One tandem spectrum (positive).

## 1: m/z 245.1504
245.1491 29 precursor
227.1077 3
200.1493 5
199.1450 18 C10H19N2O2+
183.1032 3
182.0857 3
157.0979 4
140.1056 5
136.0731 6
132.1025 46 C6H14NO2+
132.0827 6
129.1054 5
128.1070 22 C7H14NO+
122.0704 4
108.0799 5
98.0613 3
93.0685 4
87.1002 3
86.0953 34
86.0599 100 C4H8NO+
84.0806 9 C5H10N+
81.0709 4 C6H9+
What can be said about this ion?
Likely formula C11H20N2O4 ([M+H]+, ion C11H21N2O4+). Likely class: Carboxylic acids and derivatives. (p = 0.87). Eluted at 152 s.
Chance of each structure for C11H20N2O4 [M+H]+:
hydroxyprolyl-l-leucine, CC(C)CC(NC(=O)C1CC(O)CN1)C(=O)O, p=0.21
Hydroxyprolyl-Isoleucine, CCC(C)C(NC(=O)C1CC(O)CN1)C(=O)O, p=0.19
not listed, p=0.60

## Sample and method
Species: Homo sapiens
Instrument: maXis
Extract: 90% ethanol
Treatment: antibiotic use: <6 months
Clinical group: rotavirus vaccine responder
Material: stool
Cesarean delivery: No
Title: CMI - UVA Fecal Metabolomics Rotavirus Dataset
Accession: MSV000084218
